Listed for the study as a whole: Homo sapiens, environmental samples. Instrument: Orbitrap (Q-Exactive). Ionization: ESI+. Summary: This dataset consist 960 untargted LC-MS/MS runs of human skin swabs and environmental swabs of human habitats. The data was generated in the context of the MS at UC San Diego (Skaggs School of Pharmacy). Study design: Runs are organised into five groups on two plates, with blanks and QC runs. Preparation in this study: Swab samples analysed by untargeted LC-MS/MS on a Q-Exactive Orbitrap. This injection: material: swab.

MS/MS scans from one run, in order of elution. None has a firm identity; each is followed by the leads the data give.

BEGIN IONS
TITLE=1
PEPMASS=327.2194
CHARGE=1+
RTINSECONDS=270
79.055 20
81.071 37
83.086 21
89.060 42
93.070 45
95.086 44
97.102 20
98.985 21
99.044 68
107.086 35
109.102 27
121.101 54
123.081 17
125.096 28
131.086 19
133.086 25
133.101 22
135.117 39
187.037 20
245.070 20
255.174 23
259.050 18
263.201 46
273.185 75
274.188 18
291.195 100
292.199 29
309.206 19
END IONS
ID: By mass alone: 135.117 C10H15+, 121.101 C9H13+, 109.102 C8H13+, 107.086 C8H11+, 99.044 C5H7O2+, 97.102 C7H13+, 95.086 C7H11+, 93.070 C7H9+, 89.060 C4H9O2+, 83.086 C6H11+, 81.071 C6H9+, 79.055 C6H7+. Possible markers: 89.060 (polyethylene glycol unit).

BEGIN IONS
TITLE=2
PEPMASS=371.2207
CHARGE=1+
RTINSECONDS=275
81.070 19 C6H9+
83.087 16
85.066 7
85.102 24 C6H13+
89.060 100 C4H9O2+
93.071 14
95.086 18 C7H11+
97.066 8
97.103 10
98.986 9
105.071 7
107.086 16 C8H11+
109.066 7
109.103 16
111.082 9
119.087 7
121.101 10 C9H13+
123.081 9 C8H11O+
125.000 29 C2H6O4P+
125.096 16 C8H13O+
133.086 72
135.119 7
167.109 8
169.028 9
177.114 8
231.063 57 C6H16O7P+
268.264 10
371.220 27 C16H36O7P+ (precursor)
END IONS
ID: Ion formula probably C16H36O7P+. Possibly formed in the source.

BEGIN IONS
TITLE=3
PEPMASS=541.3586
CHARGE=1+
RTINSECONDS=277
89.060 12 C4H9O2+
133.086 7
171.138 100 C10H19O2+
172.141 12
END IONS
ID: Tentatively CCCCCCCC(=O)OCCOCCOCCOCCOCCOCCOCCOCCOCCO (C26H52O11, [M+H]+).
Possible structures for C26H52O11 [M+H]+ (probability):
CCCCCCCC(=O)OCCOCCOCCOCCOCCOCCOCCOCCOCCO (52%)
CCCCC(CC)C(=O)OCCOCCOCCOCCOCCOCCOCCOCCOCCO (14%)
not listed (34%)

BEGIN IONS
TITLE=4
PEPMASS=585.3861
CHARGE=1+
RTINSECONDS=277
89.060 14 C4H9O2+
133.086 8
171.138 100 C10H19O2+
172.141 12
227.128 2
END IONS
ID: Tentatively CCCCCCCC(=O)OCCOCCOCCOCCOCCOCCOCCOCCOCCOCCO (C28H56O12, [M+H]+).
Possible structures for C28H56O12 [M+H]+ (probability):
CCCCCCCC(=O)OCCOCCOCCOCCOCCOCCOCCOCCOCCOCCO (55%)
CCCCC(CC)C(=O)OCCOCCOCCOCCOCCOCCOCCOCCOCCOCCO (11%)
not listed (34%)

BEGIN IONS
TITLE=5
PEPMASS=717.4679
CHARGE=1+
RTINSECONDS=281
87.045 5 C4H7O2+
89.060 26 C4H9O2+ (piece *CCOCCO)
97.102 2
109.102 2
125.096 4
133.086 17
171.138 100 C10H19O2+ (piece *CCOC(=O)CCCCCCC)
172.141 10
177.112 5
189.112 3
215.128 2
227.131 4
241.183 2
END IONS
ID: Likely CCCCCCCC(=O)OCCOCCOCCOCCOCCOCCOCCOCCOCCOCCOCCOCCOCCO (C34H68O15, [M+H]+).
Possible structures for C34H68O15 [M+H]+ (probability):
CCCCCCCC(=O)OCCOCCOCCOCCOCCOCCOCCOCCOCCOCCOCCOCCOCCO (72%)
not listed (28%)

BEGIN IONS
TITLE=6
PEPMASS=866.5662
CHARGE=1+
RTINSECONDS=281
87.045 5 C4H7O2+
89.060 24 C4H9O2+ (piece *CCOCCO)
131.070 2
133.086 16
171.138 100 C10H19O2+ (piece *CCOC(=O)CCCCCCC)
172.141 11
177.112 5
215.164 2
END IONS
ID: Likely CCCCCCCC(=O)OCCOCCOCCOCCOCCOCCOCCOCCOCCOCCOCCOCCOCCOCCOCCOCCO (C40H80O18, [M+NH4]+). Class: Fatty Acyls.
Possible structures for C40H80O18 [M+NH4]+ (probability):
CCCCCCCC(=O)OCCOCCOCCOCCOCCOCCOCCOCCOCCOCCOCCOCCOCCOCCOCCOCCO (73%)
not listed (27%)

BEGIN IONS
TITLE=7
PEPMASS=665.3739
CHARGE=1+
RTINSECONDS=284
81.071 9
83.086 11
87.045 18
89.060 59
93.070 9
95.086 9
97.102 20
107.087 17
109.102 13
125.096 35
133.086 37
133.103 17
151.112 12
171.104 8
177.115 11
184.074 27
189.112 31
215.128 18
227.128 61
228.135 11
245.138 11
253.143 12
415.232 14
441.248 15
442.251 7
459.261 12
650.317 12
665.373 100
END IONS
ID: By mass alone: 109.102 C8H13+, 97.102 C7H13+, 95.086 C7H11+, 93.070 C7H9+, 89.060 C4H9O2+, 87.045 C4H7O2+, 83.086 C6H11+, 81.071 C6H9+. Possible markers: 89.060 (polyethylene glycol unit).

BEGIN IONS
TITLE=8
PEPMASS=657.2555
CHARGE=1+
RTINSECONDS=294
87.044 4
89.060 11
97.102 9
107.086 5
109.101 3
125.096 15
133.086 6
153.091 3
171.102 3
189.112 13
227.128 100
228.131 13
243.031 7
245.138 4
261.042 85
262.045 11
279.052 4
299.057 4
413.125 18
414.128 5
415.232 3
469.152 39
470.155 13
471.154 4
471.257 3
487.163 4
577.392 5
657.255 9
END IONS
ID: By mass alone: 97.102 C7H13+, 89.060 C4H9O2+.

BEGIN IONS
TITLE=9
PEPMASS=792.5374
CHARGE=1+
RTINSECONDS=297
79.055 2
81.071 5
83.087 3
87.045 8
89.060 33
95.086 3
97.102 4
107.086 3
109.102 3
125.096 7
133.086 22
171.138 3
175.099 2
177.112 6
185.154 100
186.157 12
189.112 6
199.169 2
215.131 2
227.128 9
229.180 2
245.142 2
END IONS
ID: By mass alone: 89.060 C4H9O2+, 87.045 C4H7O2+. Possible markers: 89.060 (polyethylene glycol unit).

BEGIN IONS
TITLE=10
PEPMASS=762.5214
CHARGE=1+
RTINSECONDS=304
87.045 4
89.060 26 C4H9O2+ (piece *CCOCCO)
133.086 15
177.112 5
199.169 100 C12H23O2+ (piece *CCOC(=O)CCCCCCCCC)
200.173 14
227.128 4
END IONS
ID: Likely CCCCCCCCCC(=O)OCCOCCOCCOCCOCCOCCOCCOCCOCCOCCOCCOCCOCCO (C36H72O15, [M+NH4]+). Class: Fatty Acyls.
Possible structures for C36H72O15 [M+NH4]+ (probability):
CCCCCCCCCC(=O)OCCOCCOCCOCCOCCOCCOCCOCCOCCOCCOCCOCCOCCO (72%)
not listed (28%)

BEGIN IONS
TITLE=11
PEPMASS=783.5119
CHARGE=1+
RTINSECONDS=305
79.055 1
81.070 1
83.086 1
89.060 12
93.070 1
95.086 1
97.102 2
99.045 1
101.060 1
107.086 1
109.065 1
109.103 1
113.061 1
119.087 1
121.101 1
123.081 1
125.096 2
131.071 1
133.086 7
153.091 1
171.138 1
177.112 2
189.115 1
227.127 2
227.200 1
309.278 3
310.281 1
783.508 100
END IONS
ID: By mass alone: 123.081 C8H11O+, 121.101 C9H13+, 109.065 C7H9O+, 107.086 C8H11+, 101.060 C5H9O2+, 97.102 C7H13+, 95.086 C7H11+, 93.070 C7H9+, 89.060 C4H9O2+, 83.086 C6H11+, 81.070 C6H9+, 79.055 C6H7+. Possible markers: 89.060 (polyethylene glycol unit).

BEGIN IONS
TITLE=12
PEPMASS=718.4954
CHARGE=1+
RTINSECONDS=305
87.045 3
89.060 23 C4H9O2+
133.086 14
177.112 4
199.169 100 C12H23O2+
200.173 14
END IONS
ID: Tentatively CCCCCCCCCC(=O)OCCOCCOCCOCCOCCOCCOCCOCCOCCOCCOCCOCCO (C34H68O14, [M+NH4]+).
Possible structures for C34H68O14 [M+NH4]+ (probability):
CCCCCCCCCC(=O)OCCOCCOCCOCCOCCOCCOCCOCCOCCOCCOCCOCCO (62%)
not listed (38%)

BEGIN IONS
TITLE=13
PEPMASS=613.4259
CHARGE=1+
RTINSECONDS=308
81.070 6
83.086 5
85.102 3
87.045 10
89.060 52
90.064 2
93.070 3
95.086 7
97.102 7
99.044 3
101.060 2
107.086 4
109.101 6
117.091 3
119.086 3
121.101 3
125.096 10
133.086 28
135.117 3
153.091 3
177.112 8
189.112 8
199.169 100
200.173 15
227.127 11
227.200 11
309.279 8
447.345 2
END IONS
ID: By mass alone: 109.101 C8H13+, 97.102 C7H13+, 95.086 C7H11+, 89.060 C4H9O2+, 87.045 C4H7O2+, 83.086 C6H11+, 81.070 C6H9+. Possible markers: 89.060 (polyethylene glycol unit).

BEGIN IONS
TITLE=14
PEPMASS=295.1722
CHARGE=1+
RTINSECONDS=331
79.055 3
87.027 3
105.070 22 C8H9+
133.065 38 C9H9O+
134.073 19 C9H10O+•
135.080 100 C9H11O+
136.084 11
143.089 4 C8H15S+
151.075 21 C9H11O2+
152.079 2
165.037 44 C9H9OS+
166.040 5
167.052 13 C9H11OS+
179.052 15 C10H11OS+
180.056 2
277.162 24 C17H25OS+
278.165 6
295.172 19 C17H27O2S+ (precursor)
END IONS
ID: Ion formula probably C17H27O2S+.

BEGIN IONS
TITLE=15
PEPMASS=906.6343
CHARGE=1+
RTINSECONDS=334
87.045 4
89.060 22 C4H9O2+
133.086 14
177.112 4
255.232 100 C16H31O2+
256.235 18
END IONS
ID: [M+NH4]+ of C44H88O17; probably CCCCCCCCCCCCCC(=O)OCCOCCOCCOCCOCCOCCOCCOCCOCCOCCOCCOCCOCCOCCOCCO or a near isomer.
Possible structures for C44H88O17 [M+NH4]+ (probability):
CCCCCCCCCCCCCC(=O)OCCOCCOCCOCCOCCOCCOCCOCCOCCOCCOCCOCCOCCOCCOCCO (78%)
not listed (22%)

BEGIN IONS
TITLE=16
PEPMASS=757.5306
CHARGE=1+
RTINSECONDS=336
87.045 2
89.060 17 C4H9O2+
133.086 11
177.112 2
255.232 100 C16H31O2+
256.235 19
END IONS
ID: [M+H]+ of C38H76O14; probably CCCCCCCCCCCCCC(=O)OCCOCCOCCOCCOCCOCCOCCOCCOCCOCCOCCOCCO or a near isomer.
Possible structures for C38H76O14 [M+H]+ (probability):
CCCCCCCCCCCCCC(=O)OCCOCCOCCOCCOCCOCCOCCOCCOCCOCCOCCOCCO (73%)
not listed (27%)

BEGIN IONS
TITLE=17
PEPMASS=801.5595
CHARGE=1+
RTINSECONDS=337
87.045 4
89.060 21 C4H9O2+
133.086 12
177.112 3
227.200 2
255.232 100 C16H31O2+
256.235 17
END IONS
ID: [M+H]+ of C40H80O15; probably CCCCCCCCCCCCCC(=O)OCCOCCOCCOCCOCCOCCOCCOCCOCCOCCOCCOCCOCCO or a near isomer.
Possible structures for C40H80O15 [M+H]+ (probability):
CCCCCCCCCCCCCC(=O)OCCOCCOCCOCCOCCOCCOCCOCCOCCOCCOCCOCCOCCO (74%)
not listed (26%)

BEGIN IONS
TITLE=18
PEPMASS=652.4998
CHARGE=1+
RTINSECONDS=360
89.060 5
95.086 2
109.101 2
133.086 3
171.138 100 C10H19O2+
172.141 12
199.169 15 C12H23O2+
227.200 100 C14H27O2+
228.204 16
311.294 13 C20H39O2+
652.502 4 C34H70NO10+ (precursor)
END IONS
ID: Tentatively CCCCCCCCCCCC(=O)OCCOCCOCCOCCOCCOCCOCCOC(=O)CCCCCCC or a related isomer (C34H66O10, [M+NH4]+).
Possible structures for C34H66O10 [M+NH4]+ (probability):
CCCCCCCCCCCC(=O)OCCOCCOCCOCCOCCOCCOCCOC(=O)CCCCCCC (68%)
not listed (32%)

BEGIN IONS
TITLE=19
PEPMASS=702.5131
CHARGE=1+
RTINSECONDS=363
81.071 8 C6H9+
83.086 7 C6H11+
85.077 13
85.102 13 C6H13+
87.045 10 C4H7O2+
89.060 62
95.086 8 C7H11+
97.102 11 C7H13+
109.101 7 C8H13+
117.091 7 C6H13O2+
125.096 11 C8H13O+
126.103 8
128.082 25
128.118 10
133.086 40
177.112 13
185.154 6 C11H21O2+
189.112 13 C9H17O4+
227.128 19 C12H19O4+
227.201 100 C14H27O2+
228.204 19
311.294 7 C20H39O2+
312.297 8
313.301 6
411.239 8
429.249 7 C22H37O8+
497.384 7 C29H53O6+
667.480 8 C38H67O9+
END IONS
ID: Ion formula probably C38H72NO10+. A better scan would help confirm this.
Possible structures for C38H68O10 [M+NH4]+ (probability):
CCCCCCCCCc1ccc(OCCOCCOCCOCCOCCOCCOCCOCCOC(=O)CCCCCC)cc1 (21%)
not listed (79%)
